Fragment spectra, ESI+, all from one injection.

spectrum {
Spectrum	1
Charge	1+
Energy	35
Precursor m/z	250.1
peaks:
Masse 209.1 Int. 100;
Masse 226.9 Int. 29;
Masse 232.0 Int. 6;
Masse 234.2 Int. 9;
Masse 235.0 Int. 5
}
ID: Likely inorganic or metal-containing ion. A better scan would help confirm this. (p = 0.78). It comes off at 808 s.

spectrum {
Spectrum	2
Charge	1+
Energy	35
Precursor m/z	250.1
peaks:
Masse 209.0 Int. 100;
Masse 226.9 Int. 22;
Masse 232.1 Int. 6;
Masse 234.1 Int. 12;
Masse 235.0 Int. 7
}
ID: Likely inorganic or metal-containing ion. A better scan would help confirm this. (p = 0.78). It comes off at 810 s.

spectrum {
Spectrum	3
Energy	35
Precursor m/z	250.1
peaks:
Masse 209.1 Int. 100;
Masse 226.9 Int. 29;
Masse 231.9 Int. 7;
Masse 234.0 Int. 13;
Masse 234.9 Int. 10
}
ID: Likely inorganic or metal-containing ion. A better scan would help confirm this. (p = 0.78). It comes off at 813 s.

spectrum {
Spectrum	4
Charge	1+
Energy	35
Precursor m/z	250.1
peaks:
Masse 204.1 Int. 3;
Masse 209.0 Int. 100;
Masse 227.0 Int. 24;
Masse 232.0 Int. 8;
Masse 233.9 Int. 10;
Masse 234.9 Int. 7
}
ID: Likely inorganic or metal-containing ion. A better scan would help confirm this. (p = 0.78). It comes off at 816 s.

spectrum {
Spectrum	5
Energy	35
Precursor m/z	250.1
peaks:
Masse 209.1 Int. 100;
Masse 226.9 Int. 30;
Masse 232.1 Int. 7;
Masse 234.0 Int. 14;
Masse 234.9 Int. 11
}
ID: Likely inorganic or metal-containing ion. A better scan would help confirm this. (p = 0.78). It comes off at 821 s.

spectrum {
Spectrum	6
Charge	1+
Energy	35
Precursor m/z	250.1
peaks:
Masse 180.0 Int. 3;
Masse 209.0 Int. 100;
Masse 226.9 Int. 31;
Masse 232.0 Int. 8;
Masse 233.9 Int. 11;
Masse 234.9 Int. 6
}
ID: Likely inorganic or metal-containing ion. A better scan would help confirm this. (p = 0.78). It comes off at 824 s.

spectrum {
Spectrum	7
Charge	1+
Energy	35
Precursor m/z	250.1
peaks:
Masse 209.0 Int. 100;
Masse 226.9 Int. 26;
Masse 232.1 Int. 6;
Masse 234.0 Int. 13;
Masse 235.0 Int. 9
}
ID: Likely inorganic or metal-containing ion. A better scan would help confirm this. (p = 0.78). It comes off at 826 s.

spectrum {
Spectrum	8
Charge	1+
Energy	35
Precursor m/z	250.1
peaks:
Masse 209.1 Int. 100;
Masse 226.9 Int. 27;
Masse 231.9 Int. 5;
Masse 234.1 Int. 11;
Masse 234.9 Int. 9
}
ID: Likely inorganic or metal-containing ion. A better scan would help confirm this. (p = 0.78). It comes off at 831 s.

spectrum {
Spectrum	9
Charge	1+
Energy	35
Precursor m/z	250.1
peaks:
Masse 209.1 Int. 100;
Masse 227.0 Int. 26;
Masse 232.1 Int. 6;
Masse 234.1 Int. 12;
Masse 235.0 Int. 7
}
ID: Likely inorganic or metal-containing ion. A better scan would help confirm this. (p = 0.78). It comes off at 834 s.

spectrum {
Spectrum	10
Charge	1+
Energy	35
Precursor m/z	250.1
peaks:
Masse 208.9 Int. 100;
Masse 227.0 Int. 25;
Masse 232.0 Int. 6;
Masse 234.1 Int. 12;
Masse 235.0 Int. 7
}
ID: Likely inorganic or metal-containing ion. A better scan would help confirm this. (p = 0.78). It comes off at 837 s.

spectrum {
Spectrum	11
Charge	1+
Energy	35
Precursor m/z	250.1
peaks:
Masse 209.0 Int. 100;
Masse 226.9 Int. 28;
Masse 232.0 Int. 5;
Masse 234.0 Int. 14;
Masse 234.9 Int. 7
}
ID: Likely inorganic or metal-containing ion. A better scan would help confirm this. (p = 0.78). It comes off at 839 s.

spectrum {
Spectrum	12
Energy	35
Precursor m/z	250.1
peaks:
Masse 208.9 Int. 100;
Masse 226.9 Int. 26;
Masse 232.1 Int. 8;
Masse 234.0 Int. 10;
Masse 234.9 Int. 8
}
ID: Likely inorganic or metal-containing ion. (p = 0.65). It comes off at 842 s.

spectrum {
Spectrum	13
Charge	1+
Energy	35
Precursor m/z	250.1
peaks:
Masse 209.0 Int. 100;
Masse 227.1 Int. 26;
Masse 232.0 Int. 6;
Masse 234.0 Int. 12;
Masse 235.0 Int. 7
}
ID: Likely inorganic or metal-containing ion. A better scan would help confirm this. (p = 0.78). It comes off at 844 s.

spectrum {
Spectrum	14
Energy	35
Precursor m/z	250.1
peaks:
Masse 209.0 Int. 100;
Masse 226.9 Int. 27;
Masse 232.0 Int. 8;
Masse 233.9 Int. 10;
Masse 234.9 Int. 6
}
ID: Likely inorganic or metal-containing ion. A better scan would help confirm this. (p = 0.78). It comes off at 847 s.

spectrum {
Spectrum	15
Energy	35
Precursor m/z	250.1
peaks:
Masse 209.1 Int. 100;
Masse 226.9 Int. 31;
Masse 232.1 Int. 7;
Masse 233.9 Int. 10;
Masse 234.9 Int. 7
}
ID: Likely inorganic or metal-containing ion. A better scan would help confirm this. (p = 0.78). It comes off at 850 s.

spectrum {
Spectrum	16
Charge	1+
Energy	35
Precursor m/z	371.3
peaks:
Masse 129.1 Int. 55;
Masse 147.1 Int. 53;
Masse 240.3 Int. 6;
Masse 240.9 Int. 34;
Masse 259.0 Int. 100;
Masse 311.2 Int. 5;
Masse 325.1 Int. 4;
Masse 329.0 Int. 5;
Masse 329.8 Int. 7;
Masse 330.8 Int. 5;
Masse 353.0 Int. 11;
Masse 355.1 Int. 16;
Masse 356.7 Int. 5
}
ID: Tentative composition C22H43O4+. This spectrum alone may not be enough to confirm it. It comes off at 850 s.

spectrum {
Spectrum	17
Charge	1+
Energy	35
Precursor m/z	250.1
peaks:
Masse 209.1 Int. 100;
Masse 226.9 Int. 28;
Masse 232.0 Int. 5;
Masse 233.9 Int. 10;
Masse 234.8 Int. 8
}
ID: Likely inorganic or metal-containing ion. A better scan would help confirm this. (p = 0.78). It comes off at 852 s.

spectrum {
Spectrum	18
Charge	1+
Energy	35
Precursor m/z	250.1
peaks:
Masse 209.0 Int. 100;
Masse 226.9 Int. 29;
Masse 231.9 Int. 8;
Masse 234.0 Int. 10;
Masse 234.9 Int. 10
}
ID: Likely inorganic or metal-containing ion. (p = 0.80). It comes off at 854 s.

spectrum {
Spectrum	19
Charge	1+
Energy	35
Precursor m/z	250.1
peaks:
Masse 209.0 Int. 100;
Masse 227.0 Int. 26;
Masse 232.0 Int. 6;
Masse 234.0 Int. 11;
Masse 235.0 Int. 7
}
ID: Likely inorganic or metal-containing ion. A better scan would help confirm this. (p = 0.78). It comes off at 857 s.

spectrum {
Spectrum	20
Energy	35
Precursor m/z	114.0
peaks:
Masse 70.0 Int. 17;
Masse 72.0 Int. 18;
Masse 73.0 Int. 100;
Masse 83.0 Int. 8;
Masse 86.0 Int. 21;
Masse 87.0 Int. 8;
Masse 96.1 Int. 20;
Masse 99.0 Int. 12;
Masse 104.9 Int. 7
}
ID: Likely inorganic or metal-containing ion. (p = 0.65). It comes off at 858 s.

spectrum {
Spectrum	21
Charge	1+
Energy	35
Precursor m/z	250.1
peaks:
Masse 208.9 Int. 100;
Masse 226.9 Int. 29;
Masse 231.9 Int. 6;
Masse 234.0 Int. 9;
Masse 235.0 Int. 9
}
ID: Likely inorganic or metal-containing ion. A better scan would help confirm this. (p = 0.78). It comes off at 860 s.

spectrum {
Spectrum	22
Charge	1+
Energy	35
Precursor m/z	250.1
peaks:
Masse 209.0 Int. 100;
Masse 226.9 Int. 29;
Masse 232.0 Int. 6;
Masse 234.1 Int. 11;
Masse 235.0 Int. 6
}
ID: Likely inorganic or metal-containing ion. A better scan would help confirm this. (p = 0.78). It comes off at 863 s.

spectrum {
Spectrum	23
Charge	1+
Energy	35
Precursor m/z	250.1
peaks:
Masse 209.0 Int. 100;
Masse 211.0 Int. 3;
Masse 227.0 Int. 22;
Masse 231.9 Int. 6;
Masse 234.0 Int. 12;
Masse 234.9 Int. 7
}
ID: Likely inorganic or metal-containing ion. A better scan would help confirm this. (p = 0.78). It comes off at 866 s.

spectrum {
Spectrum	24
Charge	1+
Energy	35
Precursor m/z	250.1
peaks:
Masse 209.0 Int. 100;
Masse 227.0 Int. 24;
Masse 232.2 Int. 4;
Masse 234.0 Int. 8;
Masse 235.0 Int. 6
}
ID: Likely inorganic or metal-containing ion. A better scan would help confirm this. (p = 0.78). It comes off at 868 s.

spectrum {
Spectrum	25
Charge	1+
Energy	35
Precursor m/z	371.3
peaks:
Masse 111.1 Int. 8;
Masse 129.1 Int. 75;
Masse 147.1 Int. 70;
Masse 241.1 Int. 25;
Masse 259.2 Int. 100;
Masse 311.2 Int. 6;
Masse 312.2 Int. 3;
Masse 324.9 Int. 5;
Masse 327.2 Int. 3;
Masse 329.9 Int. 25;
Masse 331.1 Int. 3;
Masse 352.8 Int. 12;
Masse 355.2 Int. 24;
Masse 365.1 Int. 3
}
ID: Tentative composition C22H43O4+. This spectrum alone may not be enough to confirm it. It comes off at 915 s.

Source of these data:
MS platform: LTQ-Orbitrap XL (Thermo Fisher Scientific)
Sample: a blank or control run
Project: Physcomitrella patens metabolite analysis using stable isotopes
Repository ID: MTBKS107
